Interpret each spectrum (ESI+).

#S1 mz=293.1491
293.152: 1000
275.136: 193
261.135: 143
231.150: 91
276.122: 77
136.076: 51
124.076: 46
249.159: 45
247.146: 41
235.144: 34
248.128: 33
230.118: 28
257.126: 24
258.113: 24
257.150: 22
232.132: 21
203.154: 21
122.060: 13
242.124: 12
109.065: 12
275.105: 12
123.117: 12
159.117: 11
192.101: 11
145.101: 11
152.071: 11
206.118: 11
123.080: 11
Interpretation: Mass differences fit NH3 to 276.122, H2O + NH3 to 258.113, CO2 to 249.159, CH3NO to 248.128. Low-mass fragments fit 159.117 C12H15+, 152.071 C8H10NO2+, 145.101 C11H13+, 136.076 C8H10NO+, 124.076 C7H10NO+, 123.117 C9H15+, 123.080 C8H11O+, 122.060 C7H8NO+, 109.065 C7H9O+. Possible markers: 136.076 (tyrosine immonium). Retention time: 3.0 min.

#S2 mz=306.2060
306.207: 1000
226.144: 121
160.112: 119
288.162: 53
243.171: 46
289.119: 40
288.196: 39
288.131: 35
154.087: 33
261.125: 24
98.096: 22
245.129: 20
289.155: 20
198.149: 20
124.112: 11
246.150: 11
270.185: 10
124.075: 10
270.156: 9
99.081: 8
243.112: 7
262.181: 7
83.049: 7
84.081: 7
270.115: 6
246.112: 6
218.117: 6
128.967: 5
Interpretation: Mass differences fit H2O to 288.196. Low-mass fragments fit 160.112 C11H14N+, 154.087 C8H12NO2+, 124.112 C8H14N+, 99.081 C6H11O+, 98.096 C6H12N+, 84.081 C5H10N+, 83.049 C5H7O+. Retention time: 3.0 min.

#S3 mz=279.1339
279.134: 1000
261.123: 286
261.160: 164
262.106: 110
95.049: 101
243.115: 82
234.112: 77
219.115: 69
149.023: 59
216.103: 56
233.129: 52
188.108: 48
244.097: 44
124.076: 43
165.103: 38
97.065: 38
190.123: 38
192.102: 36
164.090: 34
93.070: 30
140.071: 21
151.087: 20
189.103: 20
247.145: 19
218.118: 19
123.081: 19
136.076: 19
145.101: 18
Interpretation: Best ion formula, uncertain: C14H19N2O4+. Retention time: 3.0 min.
Peak formulas, by exact mass: m/z 93.070 C7H9+; m/z 95.049 C6H7O+; m/z 97.065 C6H9O+; m/z 123.081 C8H11O+; m/z 124.076 C7H10NO+; m/z 136.076 C8H10NO+; m/z 140.071 C7H10NO2+; m/z 145.101 C11H13+; m/z 149.023 C8H5O3+; m/z 151.087 C8H11N2O+; m/z 165.103 C9H13N2O+; m/z 188.108 C12H14NO+; m/z 189.103 C11H13N2O+; m/z 190.123 C12H16NO+; m/z 192.102 C11H14NO2+; m/z 216.103 C13H14NO2+; m/z 218.118 C13H16NO2+; m/z 233.129 C13H17N2O2+; m/z 234.112 C13H16NO3+; m/z 244.097 C14H14NO3+; m/z 261.123 C14H17N2O3+; m/z 262.106 C14H16NO4+; m/z 279.134 C14H19N2O4+ precursor

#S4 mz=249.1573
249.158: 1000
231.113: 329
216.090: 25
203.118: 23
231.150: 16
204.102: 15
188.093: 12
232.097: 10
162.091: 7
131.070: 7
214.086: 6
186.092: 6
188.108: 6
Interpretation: Best ion formula, uncertain: C12H22N2NaO2+. Another ion of the same compound would help confirm this. Retention time: 3.0 min.

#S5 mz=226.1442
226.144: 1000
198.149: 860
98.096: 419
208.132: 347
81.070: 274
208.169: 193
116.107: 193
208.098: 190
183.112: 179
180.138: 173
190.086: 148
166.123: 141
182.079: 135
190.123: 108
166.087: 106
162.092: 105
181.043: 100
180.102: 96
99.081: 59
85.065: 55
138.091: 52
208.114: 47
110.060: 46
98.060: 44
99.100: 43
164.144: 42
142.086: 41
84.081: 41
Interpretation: Composition C12H20NO3+; not identified further. A better scan would help confirm this. Retention time: 3.0 min.
Peak formulas, by exact mass: m/z 81.070 C6H9+; m/z 84.081 C5H10N+; m/z 85.065 C5H9O+; m/z 98.060 C5H8NO+; m/z 98.096 C6H12N+; m/z 99.081 C6H11O+; m/z 110.060 C6H8NO+; m/z 116.107 C6H14NO+; m/z 138.091 C8H12NO+; m/z 142.086 C7H12NO2+; m/z 162.092 C10H12NO+; m/z 164.144 C11H18N+; m/z 166.087 C9H12NO2+; m/z 166.123 C10H16NO+; m/z 180.102 C10H14NO2+; m/z 180.138 C11H18NO+; m/z 190.123 C12H16NO+; m/z 198.149 C11H20NO2+; m/z 208.132 C12H18NO2+; m/z 226.144 C12H20NO3+ precursor

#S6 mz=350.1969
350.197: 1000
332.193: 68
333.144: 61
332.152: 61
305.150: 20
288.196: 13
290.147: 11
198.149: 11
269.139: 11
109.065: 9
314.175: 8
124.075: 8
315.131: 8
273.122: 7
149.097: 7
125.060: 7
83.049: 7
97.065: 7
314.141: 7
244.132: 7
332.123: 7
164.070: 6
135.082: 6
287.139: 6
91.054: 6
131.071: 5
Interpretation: Mass differences fit 2 H2O to 314.175. Low-mass fragments fit 149.097 C10H13O+, 131.071 C6H11O3+, 125.060 C7H9O2+, 109.065 C7H9O+, 97.065 C6H9O+, 91.054 C7H7+, 83.049 C5H7O+. Retention time: 3.1 min.

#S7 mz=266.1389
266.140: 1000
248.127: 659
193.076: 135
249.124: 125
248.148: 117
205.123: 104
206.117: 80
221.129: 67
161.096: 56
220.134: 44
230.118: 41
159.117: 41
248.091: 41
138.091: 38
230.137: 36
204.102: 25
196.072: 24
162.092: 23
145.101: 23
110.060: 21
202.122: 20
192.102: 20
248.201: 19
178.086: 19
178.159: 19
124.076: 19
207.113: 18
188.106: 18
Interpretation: Composition C14H20NO4+; not identified further. Retention time: 3.2 min.

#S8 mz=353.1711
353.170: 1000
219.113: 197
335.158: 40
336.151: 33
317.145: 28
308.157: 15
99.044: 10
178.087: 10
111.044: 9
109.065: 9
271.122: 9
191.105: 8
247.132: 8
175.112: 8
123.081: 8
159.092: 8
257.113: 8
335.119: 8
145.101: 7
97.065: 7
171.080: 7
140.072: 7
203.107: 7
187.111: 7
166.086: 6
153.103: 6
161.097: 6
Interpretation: Ion C17H25N2O6+, likely [M+H]+ of C17H24N2O6; structure open. Retention time: 3.2 min.
Peak formulas, by exact mass: m/z 99.044 C5H7O2+; m/z 109.065 C7H9O+; m/z 111.044 C6H7O2+; m/z 123.081 C8H11O+; m/z 159.092 C10H11N2+; m/z 175.112 C12H15O+; m/z 178.087 C10H12NO2+; m/z 219.113 C12H15N2O2+; m/z 247.132 C15H19O3+; m/z 353.170 C17H25N2O6+ precursor

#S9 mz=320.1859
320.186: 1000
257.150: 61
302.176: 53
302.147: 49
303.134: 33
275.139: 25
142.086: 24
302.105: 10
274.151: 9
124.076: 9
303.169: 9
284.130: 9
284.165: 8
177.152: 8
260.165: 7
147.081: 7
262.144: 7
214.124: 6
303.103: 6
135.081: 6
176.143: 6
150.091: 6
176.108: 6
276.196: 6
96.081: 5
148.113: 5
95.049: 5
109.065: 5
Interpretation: Best ion formula, uncertain: C18H26NO4+. Retention time: 3.2 min.

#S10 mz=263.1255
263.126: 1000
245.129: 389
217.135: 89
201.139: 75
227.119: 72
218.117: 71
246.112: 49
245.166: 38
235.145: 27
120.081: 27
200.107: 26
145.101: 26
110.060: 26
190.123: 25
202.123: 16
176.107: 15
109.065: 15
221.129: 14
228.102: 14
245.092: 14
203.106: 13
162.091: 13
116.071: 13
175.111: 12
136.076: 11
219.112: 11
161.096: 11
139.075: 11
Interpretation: Best ion formula, uncertain: C13H20NaO4+. Another ion of the same compound would help confirm this. Retention time: 3.2 min.

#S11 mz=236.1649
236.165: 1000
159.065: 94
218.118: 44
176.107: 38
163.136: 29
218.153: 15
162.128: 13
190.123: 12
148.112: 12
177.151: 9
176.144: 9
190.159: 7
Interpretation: Best ion formula, uncertain: C14H22NO2+. Retention time: 3.3 min.

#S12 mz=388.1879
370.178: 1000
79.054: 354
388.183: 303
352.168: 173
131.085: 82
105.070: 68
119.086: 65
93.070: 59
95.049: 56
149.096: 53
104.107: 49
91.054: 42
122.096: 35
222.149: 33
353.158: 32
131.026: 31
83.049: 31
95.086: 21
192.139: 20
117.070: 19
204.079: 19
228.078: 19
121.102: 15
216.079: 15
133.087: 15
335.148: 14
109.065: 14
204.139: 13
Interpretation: Ranked ion formulas (unconfirmed): C18H31NO6P+ (97% of fragment height). The first would be C18H30NO6P as [M+H]+. Assuming C18H31NO6P+: main product ions: 370.178 C18H29NO5P+, 352.168 C18H27NO4P+, 149.096 C10H13O+, 131.085 C10H11+, 119.086 C9H11+, 105.070 C8H9+, 104.107 C5H14NO+, 95.049 C6H7O+, 93.070 C7H9+, 91.054 C7H7+, 79.054 C6H7+. Mass differences fit H2O to 370.178, 2 H2O to 352.168. Retention time: 3.3 min.

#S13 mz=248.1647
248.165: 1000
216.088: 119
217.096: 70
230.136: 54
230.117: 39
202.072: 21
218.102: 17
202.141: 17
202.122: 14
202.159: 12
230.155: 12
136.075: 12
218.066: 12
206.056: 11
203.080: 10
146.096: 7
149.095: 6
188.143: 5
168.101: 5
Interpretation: Best ion formula, uncertain: C15H22NO2+. This spectrum alone may not be enough to confirm it. Retention time: 3.3 min.

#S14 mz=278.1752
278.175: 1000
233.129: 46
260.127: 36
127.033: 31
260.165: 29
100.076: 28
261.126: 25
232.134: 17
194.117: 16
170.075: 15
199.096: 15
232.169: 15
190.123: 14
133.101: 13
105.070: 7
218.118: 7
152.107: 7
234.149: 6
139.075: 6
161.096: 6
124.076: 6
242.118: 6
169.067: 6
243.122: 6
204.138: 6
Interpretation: Composition C16H24NO3+; not identified further. Retention time: 3.3 min.

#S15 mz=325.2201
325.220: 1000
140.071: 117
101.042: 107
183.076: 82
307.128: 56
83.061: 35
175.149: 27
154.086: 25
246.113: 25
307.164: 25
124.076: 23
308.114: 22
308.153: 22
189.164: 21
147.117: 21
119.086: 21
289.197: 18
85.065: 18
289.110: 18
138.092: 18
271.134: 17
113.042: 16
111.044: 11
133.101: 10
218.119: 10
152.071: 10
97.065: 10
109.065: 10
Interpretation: Low-mass fragments fit 147.117 C11H15+, 133.101 C10H13+, 124.076 C7H10NO+, 119.086 C9H11+, 111.044 C6H7O2+, 109.065 C7H9O+, 97.065 C6H9O+, 85.065 C5H9O+, 83.061 C4H7N2+. Retention time: 3.3 min.

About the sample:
Source given for the study: environmental samples
Mass spectrometer: Q Exactive
Method: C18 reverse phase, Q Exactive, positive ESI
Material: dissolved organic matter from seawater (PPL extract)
Extract: solid phase extraction (PPL), methanol
Data set: Lab ETNP 2017 and 2018
